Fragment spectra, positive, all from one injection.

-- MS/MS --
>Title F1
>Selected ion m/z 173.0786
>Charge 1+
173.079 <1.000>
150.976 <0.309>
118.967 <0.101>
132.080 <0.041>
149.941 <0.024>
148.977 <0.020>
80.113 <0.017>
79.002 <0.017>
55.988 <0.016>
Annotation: Reads as inorganic or metal-containing ion. A better scan would help confirm this. Confidence 0.75. Observed at 11.7 min.

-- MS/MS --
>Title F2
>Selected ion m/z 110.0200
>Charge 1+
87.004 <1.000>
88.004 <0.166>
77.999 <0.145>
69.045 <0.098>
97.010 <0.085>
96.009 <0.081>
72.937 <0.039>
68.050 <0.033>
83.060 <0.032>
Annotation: Probably not a sample metabolite as such: magnesium adduct ion, MgC2H4N3O+. A better scan would help confirm this. Confidence 0.89. Observed at 11.7 min.

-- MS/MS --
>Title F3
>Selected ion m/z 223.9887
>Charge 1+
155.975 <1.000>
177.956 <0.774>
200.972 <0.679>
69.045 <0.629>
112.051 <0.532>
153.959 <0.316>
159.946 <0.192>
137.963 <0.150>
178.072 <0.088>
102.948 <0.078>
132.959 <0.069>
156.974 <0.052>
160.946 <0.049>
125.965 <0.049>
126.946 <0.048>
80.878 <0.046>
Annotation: Reads as inorganic or metal-containing ion. Confidence 0.80. Observed at 11.7 min.

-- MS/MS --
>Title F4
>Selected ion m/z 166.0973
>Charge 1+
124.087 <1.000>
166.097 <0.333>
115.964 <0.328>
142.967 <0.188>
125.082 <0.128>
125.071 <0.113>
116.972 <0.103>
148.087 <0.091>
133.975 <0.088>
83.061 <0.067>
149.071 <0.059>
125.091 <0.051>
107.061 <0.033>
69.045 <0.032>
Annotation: Ion C8H12N3O+, likely [M+H]+ of C8H11N3O; structure open. Confidence 0.80. Observed at 11.7 min.
Peak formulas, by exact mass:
  83.061 = C4H7N2+ loss of C4H5NO
  124.087 = C6H10N3+ loss of C2H2O
  125.071 = C6H9N2O+ loss of C2H3N
  148.087 = C8H10N3+ loss of H2O
  149.071 = C8H9N2O+ loss of NH3
  166.097 = C8H12N3O+ precursor

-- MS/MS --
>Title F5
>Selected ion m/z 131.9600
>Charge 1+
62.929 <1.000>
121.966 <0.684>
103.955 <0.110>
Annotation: Reads as inorganic or metal-containing ion. Confidence 0.80. Observed at 11.8 min.

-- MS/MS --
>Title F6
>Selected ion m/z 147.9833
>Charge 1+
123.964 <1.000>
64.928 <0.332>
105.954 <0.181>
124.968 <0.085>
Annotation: Reads as inorganic or metal-containing ion. Confidence 0.80. Observed at 11.8 min.

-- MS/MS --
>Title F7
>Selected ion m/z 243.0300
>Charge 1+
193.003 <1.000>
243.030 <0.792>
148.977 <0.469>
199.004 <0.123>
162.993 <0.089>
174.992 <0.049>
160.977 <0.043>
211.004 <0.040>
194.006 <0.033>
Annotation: Reads as metal adduct ion. Confidence 0.58. Observed at 11.8 min.

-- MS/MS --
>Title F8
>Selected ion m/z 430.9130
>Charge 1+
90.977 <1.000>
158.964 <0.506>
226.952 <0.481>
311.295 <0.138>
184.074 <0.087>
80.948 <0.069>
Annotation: Probably not a sample metabolite as such: salt cluster ion, C6H6O12Na7+. Confidence 0.84. Observed at 11.8 min.

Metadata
Sample origin: Mus musculus
MS platform: Q Exactive
This injection: sex: female; method: C18 reverse phase, positive ESI, Q Exactive; extract: methanol-water (1:1); material: kidney
Data set: ABX 3D Mouse Plates 17-21
Repository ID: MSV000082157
